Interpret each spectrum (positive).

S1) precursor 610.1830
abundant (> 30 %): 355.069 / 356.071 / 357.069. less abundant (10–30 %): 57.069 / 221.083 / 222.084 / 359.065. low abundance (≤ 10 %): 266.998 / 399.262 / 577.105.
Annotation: Likely siloxane background ion. This scan alone may not settle the call. Elutes at 11.5 min.

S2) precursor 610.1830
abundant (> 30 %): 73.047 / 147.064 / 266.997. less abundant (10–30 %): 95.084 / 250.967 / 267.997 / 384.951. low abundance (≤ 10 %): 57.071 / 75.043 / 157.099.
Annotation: Likely siloxane background ion. Elutes at 11.5 min.

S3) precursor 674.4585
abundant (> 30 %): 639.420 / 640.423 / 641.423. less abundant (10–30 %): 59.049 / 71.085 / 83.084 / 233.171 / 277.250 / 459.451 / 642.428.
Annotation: Neutral losses: H2O + NH3 to 639.420. Fragments with one fitting formula: 71.085 C5H11+, 59.049 C3H7O+. Elutes at 11.5 min.

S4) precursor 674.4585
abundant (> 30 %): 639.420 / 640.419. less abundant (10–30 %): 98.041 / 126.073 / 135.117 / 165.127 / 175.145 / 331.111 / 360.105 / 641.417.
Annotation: Neutral losses: H2O + NH3 to 639.420. Fragments with one fitting formula: 135.117 C10H15+. Elutes at 11.5 min.

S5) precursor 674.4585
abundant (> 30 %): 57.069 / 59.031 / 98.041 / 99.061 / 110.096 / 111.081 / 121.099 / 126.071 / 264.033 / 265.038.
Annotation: Fragments with one fitting formula: 111.081 C7H11O+, 110.096 C7H12N+. Elutes at 11.5 min.

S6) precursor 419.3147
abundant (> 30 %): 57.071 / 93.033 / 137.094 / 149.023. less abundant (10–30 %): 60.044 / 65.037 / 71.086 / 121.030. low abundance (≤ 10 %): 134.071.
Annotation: Likely formula C26H42O4 ([M+H]+, ion C26H43O4+). Likely class: Benzene and substituted derivatives. This scan alone may not settle the call. Elutes at 11.6 min.
Chance of each structure for C26H42O4 [M+H]+: 30% Diisononyl phthalate, CC(C)CCCCCCOC(=O)c1ccccc1C(=O)OCCCCCCC(C)C; 6% Bis(3,5,5-trimethylhexyl) phthalate, CC(CCOC(=O)c1ccccc1C(=O)OCCC(C)CC(C)(C)C)CC(C)(C)C; 5% Octyl decyl phthalate, CCCCCCCCCCOC(=O)c1ccccc1C(=O)OCCCCCCCC; 3% Dinonyl phthalate, CCCCCCCCCOC(=O)c1ccccc1C(=O)OCCCCCCCCC; 3% CC(C)CCCCCCCOC(=O)c1ccccc1C(=O)OCCCCCC(C)C; 53% not listed
Peak formulas, by exact mass: 149.023 C8H5O3+; 93.033 C6H5O+; 71.086 C5H11+; 57.071 C4H9+

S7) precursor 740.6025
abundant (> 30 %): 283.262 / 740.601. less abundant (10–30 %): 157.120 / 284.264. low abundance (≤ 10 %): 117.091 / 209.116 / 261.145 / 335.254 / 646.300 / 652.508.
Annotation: Tentative composition C43H82NO8+. Elutes at 11.6 min.
Peak formulas, by exact mass: 740.601 C43H82NO8+ precursor; 283.262 C18H35O2+; 209.116 C12H17O3+; 117.091 C6H13O2+

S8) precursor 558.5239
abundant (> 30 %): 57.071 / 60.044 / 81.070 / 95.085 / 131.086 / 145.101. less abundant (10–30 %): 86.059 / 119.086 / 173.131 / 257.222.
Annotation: Tentative composition C37H68NO2+. This scan alone may not settle the call. Elutes at 11.6 min.
Peak formulas, by exact mass: 145.101 C11H13+; 131.086 C10H11+; 119.086 C9H11+; 95.085 C7H11+; 81.070 C6H9+; 60.044 C2H6NO+

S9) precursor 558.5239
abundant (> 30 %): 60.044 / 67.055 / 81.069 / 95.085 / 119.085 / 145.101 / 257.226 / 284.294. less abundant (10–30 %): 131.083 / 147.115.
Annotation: Tentative composition C37H68NO2+. This scan alone may not settle the call. Elutes at 11.6 min.
Peak formulas, by exact mass: 284.294 C18H38NO+; 257.226 C19H29+; 145.101 C11H13+; 119.085 C9H11+; 95.085 C7H11+; 81.069 C6H9+; 67.055 C5H7+; 60.044 C2H6NO+

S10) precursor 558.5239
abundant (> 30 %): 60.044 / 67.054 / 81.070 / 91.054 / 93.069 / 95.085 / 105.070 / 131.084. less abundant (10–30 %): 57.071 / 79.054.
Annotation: Tentative composition C37H68NO2+. This scan alone may not settle the call. Elutes at 11.6 min.
Peak formulas, by exact mass: 131.084 C10H11+; 105.070 C8H9+; 95.085 C7H11+; 91.054 C7H7+; 81.070 C6H9+; 79.054 C6H7+; 67.054 C5H7+; 60.044 C2H6NO+

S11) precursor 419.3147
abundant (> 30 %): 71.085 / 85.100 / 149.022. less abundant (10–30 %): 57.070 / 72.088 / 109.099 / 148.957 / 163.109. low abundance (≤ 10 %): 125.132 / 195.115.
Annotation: Composition C26H43O4+; not identified further. This scan alone may not settle the call. Elutes at 11.6 min.

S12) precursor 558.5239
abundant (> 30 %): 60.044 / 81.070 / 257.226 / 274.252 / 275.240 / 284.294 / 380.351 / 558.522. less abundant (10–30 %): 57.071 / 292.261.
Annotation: Tentative composition C37H68NO2+. Elutes at 11.6 min.
Peak formulas, by exact mass: 558.522 C37H68NO2+ precursor; 380.351 C24H46NO2+; 284.294 C18H38NO+; 274.252 C19H32N+; 257.226 C19H29+; 81.070 C6H9+; 60.044 C2H6NO+; 57.071 C4H9+

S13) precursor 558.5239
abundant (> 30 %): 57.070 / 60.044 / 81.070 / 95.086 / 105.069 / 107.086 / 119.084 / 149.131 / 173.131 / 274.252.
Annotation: Tentatively the lipid Cer 37:3;O2 (C37H69NO3, [M+H-H2O]+). Elutes at 11.6 min.
Peak formulas, by exact mass: 274.252 C19H32N+; 107.086 C8H11+; 95.086 C7H11+; 81.070 C6H9+; 60.044 C2H6NO+; 57.070 C4H9+

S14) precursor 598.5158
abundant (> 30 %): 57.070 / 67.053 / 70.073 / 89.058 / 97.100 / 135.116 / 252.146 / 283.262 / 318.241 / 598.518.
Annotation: Tentative composition C37H69NNaO3+. Another ion of the same compound would help confirm this. Elutes at 11.6 min.
Peak formulas, by exact mass: 598.518 C37H69NNaO3+ precursor; 318.241 C18H33NNaO2+; 283.262 C18H35O2+; 135.116 C10H15+; 97.100 C7H13+; 67.053 C5H7+; 57.070 C4H9+

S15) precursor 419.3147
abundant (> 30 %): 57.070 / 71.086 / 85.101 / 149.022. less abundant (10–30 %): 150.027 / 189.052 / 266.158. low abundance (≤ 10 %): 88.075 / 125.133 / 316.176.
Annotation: Likely formula C26H42O4 ([M+H]+, ion C26H43O4+). Likely class: Benzene and substituted derivatives. This scan alone may not settle the call. Elutes at 11.7 min.
Chance of each structure for C26H42O4 [M+H]+: 30% Diisononyl phthalate, CC(C)CCCCCCOC(=O)c1ccccc1C(=O)OCCCCCCC(C)C; 6% Octyl decyl phthalate, CCCCCCCCCCOC(=O)c1ccccc1C(=O)OCCCCCCCC; 4% Dinonyl phthalate, CCCCCCCCCOC(=O)c1ccccc1C(=O)OCCCCCCCCC; 60% not listed
Peak formulas, by exact mass: 125.133 C9H17+; 85.101 C6H13+; 71.086 C5H11+; 57.070 C4H9+

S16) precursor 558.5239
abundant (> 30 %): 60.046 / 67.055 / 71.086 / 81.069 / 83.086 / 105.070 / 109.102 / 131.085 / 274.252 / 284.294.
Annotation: Tentative composition C37H68NO2+. This scan alone may not settle the call. Elutes at 11.7 min.
Peak formulas, by exact mass: 284.294 C18H38NO+; 274.252 C19H32N+; 131.085 C10H11+; 109.102 C8H13+; 105.070 C8H9+; 83.086 C6H11+; 81.069 C6H9+; 71.086 C5H11+; 67.055 C5H7+

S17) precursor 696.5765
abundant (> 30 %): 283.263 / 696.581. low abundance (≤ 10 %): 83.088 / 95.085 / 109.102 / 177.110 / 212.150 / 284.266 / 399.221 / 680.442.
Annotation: Likely formula C41H74O7 ([M+NH4]+, ion C41H78NO7+). Elutes at 11.7 min.
Chance of each structure for C41H74O7 [M+NH4]+: 15% CCCCCCCCCCCCCCCCCC(=O)C(O)(C(O)C(=O)CCCCCCCCCCCCCCC)C1(O)C(=O)CCC1=O; 12% CCCCCCCCCCCCCCCCC(=O)C(O)C(O)(C(=O)CCCCCCCCCCCCCCCC)C1(O)C(=O)CCC1=O; 73% not listed
Peak formulas, by exact mass: 696.581 C41H78NO7+ precursor; 283.263 C18H35O2+; 109.102 C8H13+; 95.085 C7H11+

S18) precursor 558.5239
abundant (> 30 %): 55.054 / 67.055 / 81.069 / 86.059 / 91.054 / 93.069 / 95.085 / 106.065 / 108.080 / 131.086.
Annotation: Tentative composition C37H68NO2+. This scan alone may not settle the call. Elutes at 11.7 min.
Peak formulas, by exact mass: 131.086 C10H11+; 108.080 C7H10N+; 106.065 C7H8N+; 95.085 C7H11+; 93.069 C7H9+; 91.054 C7H7+; 86.059 C4H8NO+; 81.069 C6H9+; 67.055 C5H7+; 55.054 C4H7+

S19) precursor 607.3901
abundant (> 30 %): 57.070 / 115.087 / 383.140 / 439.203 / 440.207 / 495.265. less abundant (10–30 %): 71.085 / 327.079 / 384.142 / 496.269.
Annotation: Likely formula C38H55O4P ([M+H]+, ion C38H56O4P+). Likely class: Organic phosphoric acids and derivatives. Elutes at 11.7 min.
Chance of each structure for C38H55O4P [M+H]+: 20% CC(C)(C)c1ccc(OP(=O)(Oc2ccc(C(C)(C)C)cc2C(C)(C)C)Oc2ccc(C(C)(C)C)cc2C(C)(C)C)cc1 (in silico); 80% not listed
Peak formulas, by exact mass: 495.265 C30H40O4P+; 439.203 C26H32O4P+; 383.140 C22H24O4P+; 71.085 C5H11+; 57.070 C4H9+

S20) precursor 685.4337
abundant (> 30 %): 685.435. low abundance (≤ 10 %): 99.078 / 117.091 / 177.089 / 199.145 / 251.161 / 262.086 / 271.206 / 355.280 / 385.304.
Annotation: Tentative composition C42H63NaO4P+. Another ion of the same compound would help confirm this. Elutes at 11.7 min.

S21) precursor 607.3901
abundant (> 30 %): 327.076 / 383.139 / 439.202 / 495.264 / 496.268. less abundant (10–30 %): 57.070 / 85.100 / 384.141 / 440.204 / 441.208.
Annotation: Likely formula C38H55O4P ([M+H]+, ion C38H56O4P+). Likely class: Organic phosphoric acids and derivatives. Elutes at 11.8 min.
Chance of each structure for C38H55O4P [M+H]+: 16% CC(C)(C)c1ccc(OP(=O)(Oc2ccc(C(C)(C)C)cc2C(C)(C)C)Oc2ccc(C(C)(C)C)cc2C(C)(C)C)cc1 (in silico); 5% (2-tert-butylphenyl) bis(2,4-ditert-butylphenyl) phosphate, CC(C)(C)c1ccc(OP(=O)(Oc2ccccc2C(C)(C)C)Oc2ccc(C(C)(C)C)cc2C(C)(C)C)c(C(C)(C)C)c1; 79% not listed
Peak formulas, by exact mass: 495.264 C30H40O4P+; 439.202 C26H32O4P+; 383.139 C22H24O4P+; 57.070 C4H9+

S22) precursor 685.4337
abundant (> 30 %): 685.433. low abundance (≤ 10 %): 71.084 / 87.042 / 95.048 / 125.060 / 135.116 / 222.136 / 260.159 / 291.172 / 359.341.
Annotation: Tentative composition C42H63NaO4P+. Another ion of the same compound would help confirm this. Elutes at 11.8 min.

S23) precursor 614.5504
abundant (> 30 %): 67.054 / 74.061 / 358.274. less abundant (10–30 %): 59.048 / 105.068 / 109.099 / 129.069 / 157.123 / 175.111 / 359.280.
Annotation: Formula candidates: C40H72NO3+, score 0.80. Under C40H72NO3+: fragment formulas: 358.274 C23H36NO2+, 175.111 C12H15O+, 157.123 C9H17O2+, 129.069 C10H9+, 74.061 C3H8NO+, 67.054 C5H7+, 59.048 C3H7O+. Elutes at 11.8 min.

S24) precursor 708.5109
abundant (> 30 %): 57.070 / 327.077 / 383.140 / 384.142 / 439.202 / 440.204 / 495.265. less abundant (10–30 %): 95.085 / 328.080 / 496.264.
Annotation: Fragments with one fitting formula: 95.085 C7H11+, 57.070 C4H9+. Elutes at 11.9 min.

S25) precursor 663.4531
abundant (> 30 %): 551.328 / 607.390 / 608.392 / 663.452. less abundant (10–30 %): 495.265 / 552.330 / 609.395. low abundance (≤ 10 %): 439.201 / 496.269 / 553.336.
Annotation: Likely Tris(2,4-di-tert-butylphenyl)phosphate, CC(C)(C)c1ccc(OP(=O)(Oc2ccc(C(C)(C)C)cc2C(C)(C)C)Oc2ccc(C(C)(C)C)cc2C(C)(C)C)c(C(C)(C)C)c1 (C42H63O4P, [M+H]+). Likely class: Organic phosphoric acids and derivatives. Elutes at 11.9 min.
Chance of each structure for C42H63O4P [M+H]+: 88% Tris(2,4-di-tert-butylphenyl)phosphate, CC(C)(C)c1ccc(OP(=O)(Oc2ccc(C(C)(C)C)cc2C(C)(C)C)Oc2ccc(C(C)(C)C)cc2C(C)(C)C)c(C(C)(C)C)c1; 12% not listed
Peak formulas, by exact mass: 663.452 C42H64O4P+ precursor; 607.390 C38H56O4P+ (C4H8 lost); 551.328 C34H48O4P+; 495.265 C30H40O4P+

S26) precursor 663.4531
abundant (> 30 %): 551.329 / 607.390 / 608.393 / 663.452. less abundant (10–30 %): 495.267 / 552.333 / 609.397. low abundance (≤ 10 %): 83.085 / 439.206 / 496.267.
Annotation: Likely Tris(2,4-di-tert-butylphenyl)phosphate, CC(C)(C)c1ccc(OP(=O)(Oc2ccc(C(C)(C)C)cc2C(C)(C)C)Oc2ccc(C(C)(C)C)cc2C(C)(C)C)c(C(C)(C)C)c1 (C42H63O4P, [M+H]+). Likely class: Organic phosphoric acids and derivatives. Elutes at 11.9 min.
Chance of each structure for C42H63O4P [M+H]+: 88% Tris(2,4-di-tert-butylphenyl)phosphate, CC(C)(C)c1ccc(OP(=O)(Oc2ccc(C(C)(C)C)cc2C(C)(C)C)Oc2ccc(C(C)(C)C)cc2C(C)(C)C)c(C(C)(C)C)c1; 12% not listed
Peak formulas, by exact mass: 663.452 C42H64O4P+ precursor; 607.390 C38H56O4P+ (C4H8 lost); 551.329 C34H48O4P+; 495.267 C30H40O4P+

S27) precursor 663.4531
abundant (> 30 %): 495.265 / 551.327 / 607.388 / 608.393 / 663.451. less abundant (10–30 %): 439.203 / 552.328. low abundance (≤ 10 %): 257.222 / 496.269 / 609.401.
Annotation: Composition C42H64O4P+; not identified further. This scan alone may not settle the call. Elutes at 11.9 min.
Peak formulas, by exact mass: 663.451 C42H64O4P+ precursor; 607.388 C38H56O4P+ (C4H8 lost); 551.327 C34H48O4P+; 495.265 C30H40O4P+; 439.203 C26H32O4P+

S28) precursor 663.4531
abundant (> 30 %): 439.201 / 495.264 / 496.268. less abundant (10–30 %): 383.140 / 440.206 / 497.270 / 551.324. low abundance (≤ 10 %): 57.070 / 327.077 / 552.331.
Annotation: Likely Tris(2,4-di-tert-butylphenyl)phosphate, CC(C)(C)c1ccc(OP(=O)(Oc2ccc(C(C)(C)C)cc2C(C)(C)C)Oc2ccc(C(C)(C)C)cc2C(C)(C)C)c(C(C)(C)C)c1 (C42H63O4P, [M+H]+). Likely class: Organic phosphoric acids and derivatives. Elutes at 11.9 min.
Chance of each structure for C42H63O4P [M+H]+: 82% Tris(2,4-di-tert-butylphenyl)phosphate, CC(C)(C)c1ccc(OP(=O)(Oc2ccc(C(C)(C)C)cc2C(C)(C)C)Oc2ccc(C(C)(C)C)cc2C(C)(C)C)c(C(C)(C)C)c1; 18% not listed
Peak formulas, by exact mass: 495.264 C30H40O4P+; 439.201 C26H32O4P+; 383.140 C22H24O4P+; 327.077 C18H16O4P+; 57.070 C4H9+ from *C(C)(C)C

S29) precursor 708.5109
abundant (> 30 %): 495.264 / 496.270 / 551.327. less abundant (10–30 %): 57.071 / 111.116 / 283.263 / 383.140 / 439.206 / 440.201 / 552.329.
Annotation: Fragments with one fitting formula: 57.071 C4H9+. Elutes at 11.9 min.

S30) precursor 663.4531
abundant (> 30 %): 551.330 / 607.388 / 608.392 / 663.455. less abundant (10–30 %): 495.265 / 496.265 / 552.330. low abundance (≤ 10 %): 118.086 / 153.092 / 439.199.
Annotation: Likely Tris(2,4-di-tert-butylphenyl)phosphate, CC(C)(C)c1ccc(OP(=O)(Oc2ccc(C(C)(C)C)cc2C(C)(C)C)Oc2ccc(C(C)(C)C)cc2C(C)(C)C)c(C(C)(C)C)c1 (C42H63O4P, [M+H]+). Likely class: Organic phosphoric acids and derivatives. Elutes at 12.0 min.
Chance of each structure for C42H63O4P [M+H]+: 86% Tris(2,4-di-tert-butylphenyl)phosphate, CC(C)(C)c1ccc(OP(=O)(Oc2ccc(C(C)(C)C)cc2C(C)(C)C)Oc2ccc(C(C)(C)C)cc2C(C)(C)C)c(C(C)(C)C)c1; 14% not listed
Peak formulas, by exact mass: 663.455 C42H64O4P+ precursor; 607.388 C38H56O4P+ (C4H8 lost); 551.330 C34H48O4P+; 495.265 C30H40O4P+

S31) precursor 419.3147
abundant (> 30 %): 57.070 / 71.085 / 149.024 / 150.027. less abundant (10–30 %): 58.077 / 85.100 / 167.084 / 275.163. low abundance (≤ 10 %): 72.088 / 133.100.
Annotation: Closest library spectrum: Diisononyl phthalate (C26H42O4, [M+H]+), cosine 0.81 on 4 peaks; too weak to name it. Formula candidates: C26H43O4+, score 0.67. Top candidate: [M+H]+ of C26H42O4. Under C26H43O4+: main product ions: 275.163 C17H23O3+, 149.024 C8H5O3+, 71.085 C5H11+, 57.070 C4H9+. Elutes at 12.0 min.

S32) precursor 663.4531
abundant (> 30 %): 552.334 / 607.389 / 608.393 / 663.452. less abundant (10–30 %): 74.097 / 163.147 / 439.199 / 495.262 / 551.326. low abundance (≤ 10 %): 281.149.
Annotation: Likely formula C42H63O4P ([M+H]+, ion C42H64O4P+). This scan alone may not settle the call. Elutes at 12.0 min.
Peak formulas, by exact mass: 663.452 C42H64O4P+ precursor; 607.389 C38H56O4P+ (C4H8 lost); 552.334 C34H49O4P+•; 551.326 C34H48O4P+; 163.147 C12H19+

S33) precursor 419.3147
abundant (> 30 %): 57.070 / 71.086 / 85.100 / 149.023. low abundance (≤ 10 %): 72.089 / 107.086 / 163.112 / 199.146 / 366.256 / 376.258.
Annotation: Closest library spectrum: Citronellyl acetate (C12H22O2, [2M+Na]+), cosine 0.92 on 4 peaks; too weak to name it. Formula candidates: C26H43O4+, score 0.85. Under C26H43O4+: peaks explained: 163.112 C11H15O+, 149.023 C8H5O3+, 85.100 C6H13+, 71.086 C5H11+, 57.070 C4H9+. Elutes at 12.0 min.

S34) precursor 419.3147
abundant (> 30 %): 57.070 / 71.085 / 149.023. less abundant (10–30 %): 150.024 / 151.030. low abundance (≤ 10 %): 65.037 / 121.099 / 123.118 / 210.112 / 313.194.
Annotation: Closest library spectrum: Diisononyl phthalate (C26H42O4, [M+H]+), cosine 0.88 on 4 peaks; too weak to name it. Fragments with one fitting formula: 71.085 C5H11+, 57.070 C4H9+. Elutes at 12.0 min.

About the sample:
Species: Tunicata
Instrument: 6545 Q-TOF LC/MS
Preparation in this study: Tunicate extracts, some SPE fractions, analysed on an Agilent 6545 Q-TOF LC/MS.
Material: tunicate
Method: Agilent 6545 Q-TOF LC/MS
Project: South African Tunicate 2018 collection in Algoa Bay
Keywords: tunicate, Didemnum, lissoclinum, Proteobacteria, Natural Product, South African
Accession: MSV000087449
